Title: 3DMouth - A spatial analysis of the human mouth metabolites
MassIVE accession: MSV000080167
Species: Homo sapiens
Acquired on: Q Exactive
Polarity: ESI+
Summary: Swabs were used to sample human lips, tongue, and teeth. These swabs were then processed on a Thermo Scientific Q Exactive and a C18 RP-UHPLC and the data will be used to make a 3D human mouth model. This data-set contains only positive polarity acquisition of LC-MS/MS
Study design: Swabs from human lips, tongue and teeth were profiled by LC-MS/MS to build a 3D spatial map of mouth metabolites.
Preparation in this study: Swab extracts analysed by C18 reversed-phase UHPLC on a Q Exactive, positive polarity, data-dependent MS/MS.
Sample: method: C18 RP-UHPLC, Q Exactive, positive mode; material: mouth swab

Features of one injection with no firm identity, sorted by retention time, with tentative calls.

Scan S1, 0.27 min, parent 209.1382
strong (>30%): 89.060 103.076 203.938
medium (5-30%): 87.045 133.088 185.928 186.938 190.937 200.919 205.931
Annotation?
The ion is C9H21O5+. Much of the strong signal is not assigned to this ion.

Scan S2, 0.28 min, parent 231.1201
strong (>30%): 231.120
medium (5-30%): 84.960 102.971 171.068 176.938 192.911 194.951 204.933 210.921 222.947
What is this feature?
Best ion formula, uncertain: C9H20NaO5+. A better scan would help confirm this.

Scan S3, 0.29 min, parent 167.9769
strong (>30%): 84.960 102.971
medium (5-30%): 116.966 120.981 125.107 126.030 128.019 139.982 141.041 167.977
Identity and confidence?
Reads as inorganic or metal-containing ion. A better scan would help confirm this. Estimated probability 0.78.

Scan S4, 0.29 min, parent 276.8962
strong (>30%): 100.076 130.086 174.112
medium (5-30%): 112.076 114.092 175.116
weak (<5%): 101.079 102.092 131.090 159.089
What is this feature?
Reads as inorganic or metal-containing ion. A better scan would help confirm this. Estimated probability 0.77.

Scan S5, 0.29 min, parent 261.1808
strong (>30%): 114.092 [C6H12NO+ (loss of C6H13NO3)] 132.102 [C6H14NO2+ (loss of C6H11NO2)] 158.117 [C8H16NO2+ (loss of C4H9NO2)] 261.181 [C12H25N2O4+ (precursor)]
medium (5-30%): 100.076 [C5H10NO+ (loss of C7H15NO3)] 112.076 [C6H10NO+ (loss of C6H15NO3)] 115.095
weak (<5%): 159.121 174.112
Best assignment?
Best ion formula, uncertain: C12H25N2O4+. Estimated probability 0.85.

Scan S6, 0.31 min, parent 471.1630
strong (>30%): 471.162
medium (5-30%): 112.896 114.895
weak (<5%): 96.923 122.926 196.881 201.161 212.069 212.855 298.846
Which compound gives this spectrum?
The ion is C20H32KO10+. Another ion of the same compound would help confirm this.

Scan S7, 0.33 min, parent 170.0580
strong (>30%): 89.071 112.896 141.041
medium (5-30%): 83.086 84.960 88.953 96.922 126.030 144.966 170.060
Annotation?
Small ions: 89.071 C3H9N2O+.

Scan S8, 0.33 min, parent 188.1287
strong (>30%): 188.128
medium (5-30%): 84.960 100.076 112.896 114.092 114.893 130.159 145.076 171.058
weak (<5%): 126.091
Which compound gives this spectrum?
Best ion formula, uncertain: C9H18NO3+.
